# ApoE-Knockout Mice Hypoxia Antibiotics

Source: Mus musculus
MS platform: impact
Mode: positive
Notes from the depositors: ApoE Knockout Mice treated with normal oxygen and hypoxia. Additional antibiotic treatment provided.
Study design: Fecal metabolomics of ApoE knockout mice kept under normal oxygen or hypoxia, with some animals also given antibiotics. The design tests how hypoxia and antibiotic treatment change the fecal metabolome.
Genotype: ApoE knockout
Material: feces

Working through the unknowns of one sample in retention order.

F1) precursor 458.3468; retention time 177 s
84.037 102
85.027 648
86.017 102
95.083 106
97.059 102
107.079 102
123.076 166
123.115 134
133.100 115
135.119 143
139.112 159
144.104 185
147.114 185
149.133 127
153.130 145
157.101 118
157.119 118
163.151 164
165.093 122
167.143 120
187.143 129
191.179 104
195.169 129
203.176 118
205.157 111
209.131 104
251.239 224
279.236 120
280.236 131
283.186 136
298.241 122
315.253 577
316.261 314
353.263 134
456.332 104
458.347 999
The ion is C25H48NO6+. A better scan would help confirm this. Much of the strong signal is not assigned to this ion.

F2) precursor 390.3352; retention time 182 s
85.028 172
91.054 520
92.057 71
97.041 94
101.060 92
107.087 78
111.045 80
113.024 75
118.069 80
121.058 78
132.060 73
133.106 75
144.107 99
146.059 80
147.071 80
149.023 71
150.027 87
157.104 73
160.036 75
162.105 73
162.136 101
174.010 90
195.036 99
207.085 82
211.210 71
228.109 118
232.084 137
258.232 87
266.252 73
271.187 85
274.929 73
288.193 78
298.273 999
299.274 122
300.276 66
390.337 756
Ion formula probably C25H44NO2+. Confidence 0.87.
Assigned peaks: 85.028 C4H5O2+; 91.054 C7H7+; 101.060 C5H9O2+; 111.045 C6H7O2+; 146.059 C9H8NO+; 298.273 C18H36NO2+ (loss of C7H8); 390.337 C25H44NO2+ precursor
Ranked candidates for C25H44NO2 [M]+: benzyl-dimethyl-(2-oxo-2-tetradecoxyethyl)azanium, CCCCCCCCCCCCCCOC(=O)C[N+](C)(C)Cc1ccccc1 0.15; benzyl-bis(2-hydroxyethyl)-tetradec-13-enylazanium, C=CCCCCCCCCCCCC[N+](CCO)(CCO)Cc1ccccc1 0.12; other 0.73

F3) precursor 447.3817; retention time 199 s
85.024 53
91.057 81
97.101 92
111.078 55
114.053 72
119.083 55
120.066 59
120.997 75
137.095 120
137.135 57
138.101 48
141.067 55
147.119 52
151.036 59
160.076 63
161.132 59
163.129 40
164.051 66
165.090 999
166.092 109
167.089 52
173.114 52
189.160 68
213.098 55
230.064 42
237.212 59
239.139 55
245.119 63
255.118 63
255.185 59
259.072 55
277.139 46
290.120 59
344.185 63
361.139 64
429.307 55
[M+H]+ of C29H50O3; a weak lead is 13-hydroxy-alpha-tocopherol, Cc1c(C)c2c(c(C)c1O)CCC(C)(CCCC(C)CCCC(C)CCCC(C)CO)O2 or something close to it. Likely class: Prenol lipids. Confidence 0.50.
Assigned peaks: 97.101 C7H13+; 137.095 C9H13O+; 161.132 C12H17+; 165.090 C10H13O2+
Ranked candidates for C29H50O3 [M+H]+: 13-hydroxy-alpha-tocopherol, Cc1c(C)c2c(c(C)c1O)CCC(C)(CCCC(C)CCCC(C)CCCC(C)CO)O2 0.23; Cc1c(C)c2c(c(C)c1O)CCC(C)(CCCC(C)CC(O)CC(C)CCCC(C)C)O2 0.10; Cc1c(C)c2c(c(C)c1O)CCC(C)(CCCC(C)CCCC(C)CCCC(C)(C)O)O2 0.04; other 0.63

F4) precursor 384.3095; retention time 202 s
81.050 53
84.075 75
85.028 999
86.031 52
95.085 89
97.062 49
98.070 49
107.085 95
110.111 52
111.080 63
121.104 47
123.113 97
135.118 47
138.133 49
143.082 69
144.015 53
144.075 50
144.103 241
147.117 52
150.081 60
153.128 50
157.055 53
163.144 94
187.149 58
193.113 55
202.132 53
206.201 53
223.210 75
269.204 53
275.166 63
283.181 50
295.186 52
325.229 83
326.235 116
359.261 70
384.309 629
Ion formula probably C22H42NO4+. Confidence 0.80.
Assigned peaks: 85.028 C4H5O2+; 95.085 C7H11+; 107.085 C8H11+; 111.080 C7H11O+; 384.309 C22H42NO4+ precursor

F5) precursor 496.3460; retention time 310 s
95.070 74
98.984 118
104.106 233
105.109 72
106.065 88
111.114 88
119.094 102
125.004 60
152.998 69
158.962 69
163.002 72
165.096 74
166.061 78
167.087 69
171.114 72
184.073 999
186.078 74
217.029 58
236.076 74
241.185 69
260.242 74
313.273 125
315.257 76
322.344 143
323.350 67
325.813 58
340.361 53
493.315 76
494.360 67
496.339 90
Low-mass fragments fit 106.065 C7H8N+, 104.106 C5H14NO+. Commonly read as 104.106 (choline), though other structures fit. Formula: undetermined. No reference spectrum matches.

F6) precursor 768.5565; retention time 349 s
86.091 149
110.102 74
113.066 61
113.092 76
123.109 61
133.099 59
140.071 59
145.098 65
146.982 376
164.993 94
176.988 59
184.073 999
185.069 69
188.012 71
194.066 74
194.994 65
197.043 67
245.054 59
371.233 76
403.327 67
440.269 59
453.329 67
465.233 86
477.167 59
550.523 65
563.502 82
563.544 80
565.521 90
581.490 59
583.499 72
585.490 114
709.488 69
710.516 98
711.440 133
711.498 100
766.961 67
Ion formula probably C43H79NO8P+.
Assigned peaks: 140.071 C7H10NO2+; 184.073 C5H15NO4P+; 197.043 C9H9O5+; 563.502 C36H67O4+; 585.490 C41H63NO+•

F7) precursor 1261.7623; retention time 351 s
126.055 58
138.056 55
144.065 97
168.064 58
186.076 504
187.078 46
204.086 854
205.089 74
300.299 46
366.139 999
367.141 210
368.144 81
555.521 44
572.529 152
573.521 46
Low-mass fragments fit 144.065 C6H10NO3+, 126.055 C6H8NO2+. Formula: undetermined. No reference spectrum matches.

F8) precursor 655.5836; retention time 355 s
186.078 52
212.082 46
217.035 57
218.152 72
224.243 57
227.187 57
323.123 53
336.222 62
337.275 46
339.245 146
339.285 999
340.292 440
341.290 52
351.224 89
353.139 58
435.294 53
Ion formula probably C38H80NaO6+. A better scan would help confirm this. Confidence 0.74.
Assigned peaks: 339.285 C19H40NaO3+

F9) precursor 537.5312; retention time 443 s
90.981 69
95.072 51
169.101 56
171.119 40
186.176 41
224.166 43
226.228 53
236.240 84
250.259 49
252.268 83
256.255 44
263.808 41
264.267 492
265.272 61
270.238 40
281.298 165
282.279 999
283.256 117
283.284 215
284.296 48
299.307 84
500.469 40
Ion C34H69N2O2+, likely [M+H]+ of C34H68N2O2; structure open. A better scan would help confirm this. Confidence 0.70.
Assigned peaks: 252.268 C17H34N+; 264.267 C18H34N+; 282.279 C18H36NO+
Ranked candidates for C34H68N2O2 [M+H]+: N-[2-(hexadecanoylamino)ethyl]hexadecanamide, CCCCCCCCCCCCCCCC(=O)NCCNC(=O)CCCCCCCCCCCCCCC 0.25; 2-hexyl-N-[2-(2-hexyldecanoylamino)ethyl]decanamide, CCCCCCCCC(CCCCCC)C(=O)NCCNC(=O)C(CCCCCC)CCCCCCCC 0.03; other 0.72

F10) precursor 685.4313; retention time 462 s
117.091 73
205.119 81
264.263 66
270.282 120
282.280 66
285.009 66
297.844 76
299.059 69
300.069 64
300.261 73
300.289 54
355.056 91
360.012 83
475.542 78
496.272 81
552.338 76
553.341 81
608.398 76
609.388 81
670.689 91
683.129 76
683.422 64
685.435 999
Ion formula probably C42H63NaO4P+. Another ion of the same compound would help confirm this.
